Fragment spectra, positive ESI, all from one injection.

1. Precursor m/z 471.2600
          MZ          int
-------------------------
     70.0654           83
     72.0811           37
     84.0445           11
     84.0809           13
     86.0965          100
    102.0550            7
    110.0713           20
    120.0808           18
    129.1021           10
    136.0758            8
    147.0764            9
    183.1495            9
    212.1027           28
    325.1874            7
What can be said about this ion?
Small ions: 147.0764 C5H11N2O3+, 136.0758 C8H10NO+, 120.0808 C8H10N+, 110.0713 C5H8N3+, 102.0550 C4H8NO2+, 86.0965 C5H12N+, 84.0809 C5H10N+, 84.0445 C4H6NO+, 72.0811 C4H10N+, 70.0654 C4H8N+. Often a marker: 120.0808 (phenylalanine immonium), 110.0713 (histidine immonium), 86.0965 (leucine or isoleucine immonium); isomers are possible. Tentative formulas, best first: C25H35N4O5+ 0.19. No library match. Elutes at 3.0 min.

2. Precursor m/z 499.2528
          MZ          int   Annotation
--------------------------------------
     70.0655           86     C4H8N+
     72.0811           57    C4H10N+
     84.0809           20    C5H10N+
     86.0966          100    C5H12N+
    110.0714           29    C5H8N3+
    120.0809           29    C8H10N+
    129.1021           13
    136.0757           24   C8H10NO+
    188.0686           17 C9H11NNaO2+
    211.1053           20 C8H16N2NaO3+
    358.1735           37 C17H25N3NaO4+
    402.1994           24 C19H29N3NaO5+ (loss of C5H7NO)
    455.2271           37
    499.2540           98  precursor
What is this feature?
C24H36N4NaO6+; most likely C24H36N4O6 as [M+Na]+. No structure assigned. This scan alone may not settle the call. Elutes at 3.0 min.
Structure candidates for C24H36N4O6 [M+Na]+, most likely first: 8% CCC(C)C(N)C(=O)NC(C(=O)NC(Cc1ccccc1)C(=O)N1CCCC1C(=O)O)C(C)O (in silico) | 3% CCC(C)C(NC(=O)C(N)C(C)O)C(=O)NC(Cc1ccccc1)C(=O)N1CCCC1C(=O)O (in silico) | 89% other

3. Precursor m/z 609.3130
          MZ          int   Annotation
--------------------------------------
     70.0655           57     C4H8N+
     72.0810           39    C4H10N+
     84.0445           20    C4H6NO+
     84.0809           26    C5H10N+
     86.0965          100    C5H12N+
    102.0548           17   C4H8NO2+
    110.0712           21    C5H8N3+
    116.0705           40  C5H10NO2+
    120.0809           57    C8H10N+
    129.1022           18
    136.0753           25   C8H10NO+
    206.1024           21  C8H16NO5+
    263.1391           27 C14H19N2O3+
    265.1541           32 C14H21N2O3+
Which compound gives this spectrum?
C29H45N4O10+; most likely C29H44N4O10 as [M+H]+. No structure assigned. This scan alone may not settle the call. Elutes at 3.0 min.

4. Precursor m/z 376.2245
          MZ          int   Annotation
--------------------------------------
     70.0655          100     C4H8N+
     84.0811            6    C5H10N+
     86.0965           47    C5H12N+
    104.0528           12
    120.0808           21    C8H10N+
    172.1157           11
    183.1491           19 C10H19N2O+
    188.0697            7 C11H10NO2+
    211.1443            9 C11H19N2O2+
    217.1367           29
    229.1551           13 C11H21N2O3+
    245.1309            7
    263.1392           42 C14H19N2O3+
    376.2261            6  precursor
What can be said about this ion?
C20H30N3O4+; most likely C20H29N3O4 as [M+H]+. No structure assigned. Elutes at 3.0 min.

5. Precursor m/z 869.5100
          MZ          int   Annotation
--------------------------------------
     70.0655           83     C4H8N+
     72.0811           13    C4H10N+
     74.0602            9    C3H8NO+
     86.0965          100    C5H12N+
    110.0714           11    C5H8N3+
    143.1185           12  C7H15N2O+
    169.1332           15  C9H17N2O+
    197.1283           34 C10H17N2O2+
    213.0875            9
    230.1137           62 C9H16N3O4+
    240.1337           12 C11H18N3O3+
    401.4411            9
    453.8562            9
    481.2766            9
Best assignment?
Ion formula probably C44H69N8O10+. This ion alone may not settle the call. Elutes at 3.0 min.

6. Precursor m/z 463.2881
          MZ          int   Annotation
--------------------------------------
     70.0655           33     C4H8N+
     72.0811           37    C4H10N+
     84.0446            7    C4H6NO+
     84.0809           11    C5H10N+
     86.0965          100    C5H12N+
    110.0713           13    C5H8N3+
    120.0809           19    C8H10N+
    129.1022            9
    185.1652           19 C10H21N2O+
    253.1526           15 C11H22N2NaO3+
    320.2313            8 C16H31N3NaO2+
    350.2059            9
    366.2369           29 C17H33N3NaO4+ (loss of C5H7NO)
    463.2896           91  precursor
Identity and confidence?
C22H40N4NaO5+; most likely C22H40N4O5 as [M+Na]+. No structure assigned. Elutes at 3.0 min.

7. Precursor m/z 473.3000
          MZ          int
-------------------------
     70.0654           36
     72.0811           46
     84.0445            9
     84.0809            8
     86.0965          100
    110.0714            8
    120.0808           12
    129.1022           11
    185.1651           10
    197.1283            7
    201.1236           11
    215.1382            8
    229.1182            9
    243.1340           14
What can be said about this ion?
Tentative formulas, best first: C27H41N2O5+ 0.69. Assuming C27H41N2O5+: assigned ions: 243.1340 C11H19N2O4+, 229.1182 C10H17N2O4+, 215.1382 C10H19N2O3+, 201.1236 C9H17N2O3+, 197.1283 C10H17N2O2+, 185.1651 C10H21N2O+, 120.0808 C8H10N+, 86.0965 C5H12N+, 84.0809 C5H10N+, 84.0445 C4H6NO+, 72.0811 C4H10N+, 70.0654 C4H8N+. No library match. Elutes at 3.0 min.

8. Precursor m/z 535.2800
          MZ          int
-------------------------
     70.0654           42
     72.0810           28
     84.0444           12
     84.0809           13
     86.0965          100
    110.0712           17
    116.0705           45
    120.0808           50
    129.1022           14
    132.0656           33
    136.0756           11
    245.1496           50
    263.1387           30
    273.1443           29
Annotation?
Small ions: 136.0756 C8H10NO+, 132.0656 C5H10NO3+, 120.0808 C8H10N+, 116.0705 C5H10NO2+, 110.0712 C5H8N3+, 86.0965 C5H12N+, 84.0809 C5H10N+, 84.0444 C4H6NO+, 72.0810 C4H10N+, 70.0654 C4H8N+. Often a marker: 120.0808 (phenylalanine immonium), 110.0712 (histidine immonium), 86.0965 (leucine or isoleucine immonium); isomers are possible. Tentative formulas, best first: C31H39N2O6+ 0.46. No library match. Elutes at 3.1 min.

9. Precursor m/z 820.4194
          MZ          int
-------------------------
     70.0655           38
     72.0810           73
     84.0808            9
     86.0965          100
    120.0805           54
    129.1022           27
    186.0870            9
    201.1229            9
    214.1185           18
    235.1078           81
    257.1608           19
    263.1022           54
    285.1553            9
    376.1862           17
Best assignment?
Small ions: 120.0805 C8H10N+, 86.0965 C5H12N+, 84.0808 C5H10N+, 72.0810 C4H10N+, 70.0655 C4H8N+. Often a marker: 120.0805 (phenylalanine immonium), 86.0965 (leucine or isoleucine immonium), 70.0655 (proline immonium); isomers are possible. No confident formula. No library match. Elutes at 3.1 min.

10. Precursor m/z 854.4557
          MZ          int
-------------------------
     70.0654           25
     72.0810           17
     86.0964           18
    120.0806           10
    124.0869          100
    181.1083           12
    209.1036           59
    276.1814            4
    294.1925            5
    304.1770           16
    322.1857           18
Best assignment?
Small ions: 124.0869 C6H10N3+, 120.0806 C8H10N+, 86.0964 C5H12N+, 72.0810 C4H10N+, 70.0654 C4H8N+. Often a marker: 86.0964 (leucine or isoleucine immonium), 70.0654 (proline immonium); isomers are possible. No confident formula. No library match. Elutes at 3.1 min.

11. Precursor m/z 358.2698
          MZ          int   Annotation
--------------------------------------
     70.0655            7     C4H8N+
     72.0808            5    C4H10N+
     86.0965          100    C5H12N+
    199.1804           34 C11H23N2O+
    204.0633            8
    227.1754           11 C12H23N2O2+
    245.1859            5 C12H25N2O3+
Best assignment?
C18H36N3O4+; most likely C18H35N3O4 as [M+H]+. No structure assigned. Elutes at 3.1 min.
Structure candidates for C18H35N3O4 [M+H]+, most likely first: 15% Leu-leu-leu, CC(C)CC(N)C(=O)NC(CC(C)C)C(=O)NC(CC(C)C)C(=O)O | 4% Ile-Ile-Ile, CCC(C)C(N)C(=O)NC(C(=O)NC(C(=O)O)C(C)CC)C(C)CC | 81% other

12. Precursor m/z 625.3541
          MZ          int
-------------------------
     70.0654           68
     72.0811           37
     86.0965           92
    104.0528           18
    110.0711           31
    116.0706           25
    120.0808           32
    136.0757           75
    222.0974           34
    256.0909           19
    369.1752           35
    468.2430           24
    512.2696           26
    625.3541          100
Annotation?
Small ions: 136.0757 C8H10NO+, 120.0808 C8H10N+, 116.0706 C5H10NO2+, 110.0711 C5H8N3+, 86.0965 C5H12N+, 72.0811 C4H10N+, 70.0654 C4H8N+. Often a marker: 136.0757 (tyrosine immonium), 120.0808 (phenylalanine immonium), 110.0711 (histidine immonium); isomers are possible. Tentative formulas, best first: C29H49N6O9+ 0.09. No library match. Elutes at 3.1 min.

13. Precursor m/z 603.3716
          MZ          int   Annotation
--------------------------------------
     70.0654           37     C4H8N+
     72.0810           53    C4H10N+
     74.0603           17    C3H8NO+
     86.0965          100    C5H12N+
    130.0862           17  C6H12NO2+
    143.1179           27  C7H15N2O+
    175.1076           12 C7H15N2O3+
    185.0921           44 C8H13N2O3+
    203.1026           21 C8H15N2O4+
    231.1701           13 C11H23N2O3+
    242.1136           68 C10H16N3O4+
    260.1236           33 C10H18N3O5+
    345.2132           30 C15H29N4O5+
    373.2094           23
Annotation?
Ion formula probably C27H51N6O9+. Elutes at 3.1 min.

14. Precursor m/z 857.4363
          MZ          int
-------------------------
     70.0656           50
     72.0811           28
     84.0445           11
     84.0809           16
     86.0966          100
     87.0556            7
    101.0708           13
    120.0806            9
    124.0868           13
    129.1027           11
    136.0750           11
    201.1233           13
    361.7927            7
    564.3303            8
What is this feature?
Small ions: 124.0868 C6H10N3+, 120.0806 C8H10N+, 101.0708 C4H9N2O+, 87.0556 C3H7N2O+, 86.0966 C5H12N+, 84.0809 C5H10N+, 84.0445 C4H6NO+, 72.0811 C4H10N+, 70.0656 C4H8N+. Often a marker: 86.0966 (leucine or isoleucine immonium), 84.0809 (lysine or pipecolate immonium), 70.0656 (proline immonium); isomers are possible. No confident formula. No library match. Elutes at 3.1 min.

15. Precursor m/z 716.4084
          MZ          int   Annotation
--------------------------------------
     70.0654           37     C4H8N+
     72.0811           43    C4H10N+
     84.0809           11    C5H10N+
     86.0966          100    C5H12N+
    110.0714           13    C5H8N3+
    120.0809           14    C8H10N+
    129.1021           12
    201.1236           13 C9H17N2O3+
    229.1183           13 C10H17N2O4+
    373.1968           13
    419.2023           10
    486.2824           13
    603.3216           18 C26H44N8NaO7+
    716.4085           41  precursor
What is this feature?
C32H55N9NaO8+; most likely C32H55N9O8 as [M+Na]+. No structure assigned. This ion alone may not settle the call. Elutes at 3.1 min.

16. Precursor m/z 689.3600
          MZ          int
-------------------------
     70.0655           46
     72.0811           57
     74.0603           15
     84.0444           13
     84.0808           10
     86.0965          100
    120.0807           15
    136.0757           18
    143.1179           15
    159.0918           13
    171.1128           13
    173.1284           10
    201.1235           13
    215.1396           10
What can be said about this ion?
Small ions: 173.1284 C8H17N2O2+, 171.1128 C8H15N2O2+, 159.0918 C10H11N2+, 143.1179 C7H15N2O+, 136.0757 C8H10NO+, 120.0807 C8H10N+, 86.0965 C5H12N+, 84.0808 C5H10N+, 84.0444 C4H6NO+, 74.0603 C3H8NO+, 72.0811 C4H10N+, 70.0655 C4H8N+. Often a marker: 136.0757 (tyrosine immonium), 120.0807 (phenylalanine immonium), 86.0965 (leucine or isoleucine immonium); isomers are possible. No confident formula. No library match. Elutes at 3.1 min.

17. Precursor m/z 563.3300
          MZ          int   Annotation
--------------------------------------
     70.0655           67     C4H8N+
     72.0811           49    C4H10N+
     84.0445           12    C4H6NO+
     84.0809           15    C5H10N+
     86.0965          100    C5H12N+
    104.0529           11
    110.0713           75    C5H8N3+
    120.0807           42    C8H10N+
    129.1023           12
    136.0758           18   C8H10NO+
    178.1339           12  C10H16N3+
    223.1553           20 C11H19N4O+
    251.1510           22 C12H19N4O2+
    361.1996           11
What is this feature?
Ion formula probably C26H43N8O6+. This ion alone may not settle the call. Elutes at 3.1 min.

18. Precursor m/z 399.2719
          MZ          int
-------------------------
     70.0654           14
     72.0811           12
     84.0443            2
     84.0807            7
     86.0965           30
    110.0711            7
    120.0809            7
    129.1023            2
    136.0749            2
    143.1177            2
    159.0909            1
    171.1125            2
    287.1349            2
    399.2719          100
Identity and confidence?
Small ions: 143.1177 C7H15N2O+, 120.0809 C8H10N+, 110.0711 C5H8N3+, 86.0965 C5H12N+, 84.0807 C5H10N+, 84.0443 C4H6NO+, 72.0811 C4H10N+, 70.0654 C4H8N+. Often a marker: 120.0809 (phenylalanine immonium), 110.0711 (histidine immonium), 86.0965 (leucine or isoleucine immonium); isomers are possible. No confident formula. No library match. Elutes at 3.1 min.

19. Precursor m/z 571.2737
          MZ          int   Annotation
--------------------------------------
     70.0654           56     C4H8N+
     72.0811           47    C4H10N+
     74.0603           10    C3H8NO+
     84.0445           16    C4H6NO+
     84.0810           15    C5H10N+
     86.0965          100    C5H12N+
    102.0550           11   C4H8NO2+
    110.0712           18    C5H8N3+
    120.0808           28    C8H10N+
    129.1024           16
    136.0760           18   C8H10NO+
    301.1527           14 C15H22N2NaO3+
    398.2051           27 C20H29N3NaO4+
    571.2767           15  precursor
Identity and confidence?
Ion formula probably C27H40N4NaO8+. This ion alone may not settle the call. Elutes at 3.1 min.

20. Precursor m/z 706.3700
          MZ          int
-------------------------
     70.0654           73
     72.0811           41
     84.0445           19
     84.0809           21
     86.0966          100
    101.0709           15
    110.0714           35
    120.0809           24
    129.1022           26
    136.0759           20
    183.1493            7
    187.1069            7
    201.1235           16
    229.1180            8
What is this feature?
Small ions: 136.0759 C8H10NO+, 120.0809 C8H10N+, 110.0714 C5H8N3+, 101.0709 C4H9N2O+, 86.0966 C5H12N+, 84.0809 C5H10N+, 84.0445 C4H6NO+, 72.0811 C4H10N+, 70.0654 C4H8N+. Often a marker: 136.0759 (tyrosine immonium), 120.0809 (phenylalanine immonium), 110.0714 (histidine immonium); isomers are possible. No confident formula. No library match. Elutes at 3.1 min.

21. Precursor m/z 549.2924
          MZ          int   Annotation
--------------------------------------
     70.0655           41     C4H8N+
     72.0811           30    C4H10N+
     86.0965          100    C5H12N+
    100.0757           27   C5H10NO+
    110.0711           15    C5H8N3+
    116.0706           64  C5H10NO2+
    120.0809           54    C8H10N+
    124.0869           19   C6H10N3+
    146.0812          100  C6H12NO3+
    159.0919           32  C10H11N2+
    188.0707           26 C11H10NO2+
    259.1653           58 C12H23N2O4+
    263.1391           46 C14H19N2O3+
    287.1600           31 C13H23N2O5+
What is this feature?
C27H41N4O8+; most likely C27H40N4O8 as [M+H]+. No structure assigned. Elutes at 3.2 min.

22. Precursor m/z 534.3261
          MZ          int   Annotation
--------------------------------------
     70.0654           24     C4H8N+
     72.0810           16    C4H10N+
     86.0965           42    C5H12N+
    116.0706            9  C5H10NO2+
    120.0809           21    C8H10N+
    136.0760            7   C8H10NO+
    211.1049            7 C8H16N2NaO3+
    245.1496            6 C11H21N2O4+
    263.1383            7 C14H19N2O3+
    278.1835           11
    324.1895           27 C14H27N3NaO4+
    391.2676           16 C19H36N4NaO3+
    437.2734           25 C20H38N4NaO5+ (loss of C5H7NO)
    534.3264          100  precursor
Best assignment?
C25H45N5NaO6+; most likely C25H45N5O6 as [M+Na]+. No structure assigned. This ion alone may not settle the call. Elutes at 3.2 min.

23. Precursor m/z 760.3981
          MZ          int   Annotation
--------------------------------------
     70.0654           47     C4H8N+
     72.0810           70    C4H10N+
     84.0444            8    C4H6NO+
     84.0809            9    C5H10N+
     86.0965          100    C5H12N+
    101.0708            6   C4H9N2O+
    102.0549            8   C4H8NO2+
    110.0714           17    C5H8N3+
    120.0809           22    C8H10N+
    129.1021            9
    136.0762           11   C8H10NO+
    159.0917           18  C10H11N2+
    245.0912            9 C13H13N2O3+
    400.2180            7
Annotation?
C35H54N9O10+; most likely C35H53N9O10 as [M+H]+. No structure assigned. This scan alone may not settle the call. Elutes at 3.2 min.

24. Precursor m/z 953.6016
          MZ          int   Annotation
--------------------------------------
     70.0654           85     C4H8N+
     86.0965           91    C5H12N+
    102.0550            7   C4H8NO2+
    129.1020            8
    130.0863           15  C6H12NO2+
    147.1128           17 C6H15N2O2+
    155.0815           66 C7H11N2O2+
    199.1806           53 C11H23N2O+
    218.1500           17 C9H20N3O3+
    227.1748           38 C12H23N2O2+
    256.1300           13
    284.1235          100 C12H18N3O5+
    397.2088           24
    614.3515           15
Which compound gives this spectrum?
C45H81N10O12+; most likely C45H80N10O12 as [M+H]+. No structure assigned. Elutes at 3.2 min.

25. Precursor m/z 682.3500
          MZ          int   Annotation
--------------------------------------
     70.0654          100     C4H8N+
     72.0812           35    C4H10N+
     84.0445            8    C4H6NO+
     84.0810           20    C5H10N+
     86.0965           80    C5H12N+
    102.0549            6   C4H8NO2+
    110.0716           30    C5H8N3+
    120.0807           39    C8H10N+
    129.1024           15
    136.0758           34   C8H10NO+
    143.1182            5  C7H15N2O+
    201.1233            9 C9H17N2O3+
    229.1546            9 C11H21N2O3+
    682.3525           20  precursor
Annotation?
C32H49N7NaO8+; most likely C32H49N7O8 as [M+Na]+. No structure assigned. This ion alone may not settle the call. Elutes at 3.2 min.

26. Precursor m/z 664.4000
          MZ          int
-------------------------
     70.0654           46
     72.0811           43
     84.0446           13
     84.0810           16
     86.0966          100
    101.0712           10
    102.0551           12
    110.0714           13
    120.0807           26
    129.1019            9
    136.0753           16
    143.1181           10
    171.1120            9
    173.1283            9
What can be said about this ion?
Small ions: 173.1283 C8H17N2O2+, 143.1181 C7H15N2O+, 120.0807 C8H10N+, 110.0714 C5H8N3+, 102.0551 C4H8NO2+, 101.0712 C4H9N2O+, 86.0966 C5H12N+, 84.0810 C5H10N+, 84.0446 C4H6NO+, 72.0811 C4H10N+, 70.0654 C4H8N+. Often a marker: 120.0807 (phenylalanine immonium), 86.0966 (leucine or isoleucine immonium), 84.0810 (lysine or pipecolate immonium); isomers are possible. No confident formula. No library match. Elutes at 3.2 min.

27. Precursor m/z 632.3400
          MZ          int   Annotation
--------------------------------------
     70.0655           35     C4H8N+
     72.0811           32    C4H10N+
     84.0809           10    C5H10N+
     86.0965          100    C5H12N+
    110.0713           11    C5H8N3+
    120.0807           16    C8H10N+
    129.1021            8
    136.0757            9   C8H10NO+
    143.1177           18  C7H15N2O+
    159.0916           15  C10H11N2+
    171.1131            9 C8H15N2O2+
    188.0703           16 C11H10NO2+
    205.0979           12 C11H13N2O2+
    329.1835           10
Best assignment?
Ion formula probably C30H46N7O8+. Elutes at 3.2 min.

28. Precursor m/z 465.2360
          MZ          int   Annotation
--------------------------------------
     70.0654            9     C4H8N+
     72.0811           11    C4H10N+
     84.0446            4    C4H6NO+
     84.0809            5    C5H10N+
     86.0965           23    C5H12N+
    110.0714            8    C5H8N3+
    120.0808            8    C8H10N+
    129.1024            3
    136.0757            3   C8H10NO+
    159.0914            6  C10H11N2+
    207.1119            4 C11H15N2O2+
    273.1343            5
    352.2218            3 C18H30N3O4+
    465.2365          100  precursor
Best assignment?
Ion formula probably C22H33N4O7+. This ion alone may not settle the call. Elutes at 3.2 min.

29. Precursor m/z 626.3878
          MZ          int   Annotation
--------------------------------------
     70.0655           89     C4H8N+
     72.0810           34    C4H10N+
     84.0447           15    C4H6NO+
     84.0809           16    C5H10N+
     86.0966          100    C5H12N+
    110.0715           12    C5H8N3+
    120.0808           41    C8H10N+
    136.0757           16   C8H10NO+
    155.0814           25 C7H11N2O2+
    212.1032           97 C9H14N3O3+
    297.1922           51 C14H25N4O3+
    325.1871           45
    410.2762           19
    438.2711           22 C21H36N5O5+
Which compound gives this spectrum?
Tentatively CCC(C)C(NC(=O)CNC(=O)C(CC(C)C)NC(=O)C1CCCN1)C(=O)NC(C(=O)NCC(=O)NCC(=O)O)C(C)CC or a related isomer (C29H51N7O8, [M+H]+). Elutes at 3.2 min.

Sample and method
Organism or sample type: Mus musculus
Acquired on: Q Exactive
Method: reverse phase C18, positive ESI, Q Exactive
Extract: methanol-water (1:1)
Material: caecum
Project: ABX 3D Mouse Plates 1-16
MassIVE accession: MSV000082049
